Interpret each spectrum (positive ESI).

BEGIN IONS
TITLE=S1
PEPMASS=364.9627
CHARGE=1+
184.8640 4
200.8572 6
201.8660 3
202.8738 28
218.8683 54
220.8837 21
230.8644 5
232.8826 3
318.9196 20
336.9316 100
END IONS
Reads as inorganic or metal-containing ion. Elutes at 19.4 min. Collision energy 32.

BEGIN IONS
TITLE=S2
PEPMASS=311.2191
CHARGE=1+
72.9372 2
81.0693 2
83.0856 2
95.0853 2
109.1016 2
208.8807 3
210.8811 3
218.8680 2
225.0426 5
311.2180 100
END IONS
Probably not a sample metabolite as such: magnesium adduct ion, MgC18H32ONa+. This scan alone may not settle the call. Elutes at 19.4 min. Collision energy 32.

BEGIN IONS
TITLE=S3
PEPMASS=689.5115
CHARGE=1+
69.0701 1 C5H9+
95.0856 1 C7H11+
312.7449 1
339.2907 4 C21H39O3+
351.2308 4 C17H36O5P+
382.1727 1
471.8265 2
689.5123 100 precursor
END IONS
Likely the lipid PA 35:1 (C38H73O8P, [M+H]+). Elutes at 19.4 min. Collision energy 32.

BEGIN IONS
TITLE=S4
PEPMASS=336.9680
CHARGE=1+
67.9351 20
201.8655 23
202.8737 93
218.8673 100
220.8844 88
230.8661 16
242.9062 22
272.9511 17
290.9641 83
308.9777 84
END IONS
Reads as inorganic or metal-containing ion. The spectrum may be mixed. Elutes at 19.4 min. Collision energy 32.

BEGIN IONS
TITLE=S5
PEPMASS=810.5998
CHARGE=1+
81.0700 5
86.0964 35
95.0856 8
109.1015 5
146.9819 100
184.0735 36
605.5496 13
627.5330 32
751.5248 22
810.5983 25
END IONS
Composition C46H85NO8P+; not identified further. This scan alone may not settle the call. Elutes at 19.4 min. Collision energy 32.

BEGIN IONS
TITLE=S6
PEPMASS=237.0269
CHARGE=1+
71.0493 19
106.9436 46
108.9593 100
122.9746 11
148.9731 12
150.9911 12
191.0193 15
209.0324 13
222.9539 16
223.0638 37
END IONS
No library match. No confident formula. By mass alone: 71.0493 C4H7O+. The spectrum may be mixed. Elutes at 19.4 min. Collision energy 32.

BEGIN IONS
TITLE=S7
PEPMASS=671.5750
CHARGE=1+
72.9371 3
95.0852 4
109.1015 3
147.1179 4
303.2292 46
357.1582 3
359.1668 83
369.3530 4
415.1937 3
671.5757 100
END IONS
Composition C45H76NaO2+; not identified further. This scan alone may not settle the call. Elutes at 19.4 min. Collision energy 32.

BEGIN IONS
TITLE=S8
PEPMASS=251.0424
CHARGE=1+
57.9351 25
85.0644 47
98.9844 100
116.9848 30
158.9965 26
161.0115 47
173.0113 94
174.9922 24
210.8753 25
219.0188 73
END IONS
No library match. No confident formula. The spectrum may be mixed. Elutes at 19.4 min. Collision energy 32.

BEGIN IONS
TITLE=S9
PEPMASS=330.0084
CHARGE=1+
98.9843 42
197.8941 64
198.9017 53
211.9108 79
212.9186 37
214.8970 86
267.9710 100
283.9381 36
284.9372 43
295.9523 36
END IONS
Reads as inorganic or metal-containing ion. Elutes at 19.4 min. Collision energy 32.

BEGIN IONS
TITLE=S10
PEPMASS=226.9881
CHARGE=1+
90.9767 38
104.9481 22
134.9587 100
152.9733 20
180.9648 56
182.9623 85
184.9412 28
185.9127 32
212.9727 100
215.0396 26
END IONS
Reads as inorganic or metal-containing ion. The spectrum may be mixed. Elutes at 19.4 min. Collision energy 32.

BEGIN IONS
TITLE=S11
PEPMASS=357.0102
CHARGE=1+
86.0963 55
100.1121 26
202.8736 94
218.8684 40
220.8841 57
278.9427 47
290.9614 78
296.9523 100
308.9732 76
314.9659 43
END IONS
Reads as inorganic or metal-containing ion. Elutes at 19.4 min. Collision energy 32.

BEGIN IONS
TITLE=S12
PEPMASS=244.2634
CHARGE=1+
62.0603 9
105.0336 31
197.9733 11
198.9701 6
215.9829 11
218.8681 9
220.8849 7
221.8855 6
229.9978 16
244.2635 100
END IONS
Ion C15H34NO+, likely [M+H]+ of C15H33NO; structure open. The spectrum may be mixed. Elutes at 19.4 min. Collision energy 32.

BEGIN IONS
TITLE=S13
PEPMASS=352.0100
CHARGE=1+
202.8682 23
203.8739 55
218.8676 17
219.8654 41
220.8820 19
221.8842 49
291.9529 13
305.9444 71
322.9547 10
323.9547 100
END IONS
Reads as inorganic or metal-containing ion. The spectrum may be mixed. Elutes at 19.5 min. Collision energy 32.

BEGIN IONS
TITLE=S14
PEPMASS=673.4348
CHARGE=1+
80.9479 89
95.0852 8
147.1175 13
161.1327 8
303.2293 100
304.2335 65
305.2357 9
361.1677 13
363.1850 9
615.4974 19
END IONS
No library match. No confident formula. By mass alone: 161.1327 C12H17+, 147.1175 C11H15+, 95.0852 C7H11+. Elutes at 19.5 min. Collision energy 32.

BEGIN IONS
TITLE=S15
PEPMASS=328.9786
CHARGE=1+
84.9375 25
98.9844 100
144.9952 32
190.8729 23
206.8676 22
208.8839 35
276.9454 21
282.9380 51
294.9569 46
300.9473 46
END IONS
Reads as inorganic or metal-containing ion. Elutes at 19.5 min. Collision energy 32.

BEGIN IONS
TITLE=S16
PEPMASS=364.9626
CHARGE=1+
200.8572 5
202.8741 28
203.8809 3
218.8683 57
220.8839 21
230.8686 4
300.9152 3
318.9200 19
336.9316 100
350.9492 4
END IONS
Reads as inorganic or metal-containing ion. Elutes at 19.5 min. Collision energy 32.

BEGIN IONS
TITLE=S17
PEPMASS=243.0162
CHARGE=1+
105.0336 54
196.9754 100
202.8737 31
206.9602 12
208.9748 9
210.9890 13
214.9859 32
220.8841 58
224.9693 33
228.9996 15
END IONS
Reads as inorganic or metal-containing ion. Elutes at 19.5 min. Collision energy 32.

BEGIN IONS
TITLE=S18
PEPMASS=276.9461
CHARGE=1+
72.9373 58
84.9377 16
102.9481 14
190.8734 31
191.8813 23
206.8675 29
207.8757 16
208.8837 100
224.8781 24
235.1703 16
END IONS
Reads as inorganic or metal-containing ion. Elutes at 19.5 min. Collision energy 32.

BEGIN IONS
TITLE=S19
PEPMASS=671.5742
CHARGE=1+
81.0690 2 C6H9+
95.0851 3 C7H11+
109.1017 2 C8H13+
135.1171 3 C10H15+
147.1167 3 C11H15+
161.1332 5 C12H17+
303.2288 46 C18H32NaO2+
303.3072 2
369.3531 4 C27H45+
671.5756 100 precursor
END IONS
Tentatively the lipid CE 18:2 (C45H76O2, [M+Na]+). Elutes at 19.5 min. Collision energy 32.

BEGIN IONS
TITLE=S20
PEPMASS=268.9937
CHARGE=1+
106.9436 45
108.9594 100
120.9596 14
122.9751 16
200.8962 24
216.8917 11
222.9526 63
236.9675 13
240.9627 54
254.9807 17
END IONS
Reads as inorganic or metal-containing ion. Elutes at 19.5 min. Collision energy 32.

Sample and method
Source: Homo sapiens
Instrument: Thermo Q Exactive HF-X Orbitrap
Sample: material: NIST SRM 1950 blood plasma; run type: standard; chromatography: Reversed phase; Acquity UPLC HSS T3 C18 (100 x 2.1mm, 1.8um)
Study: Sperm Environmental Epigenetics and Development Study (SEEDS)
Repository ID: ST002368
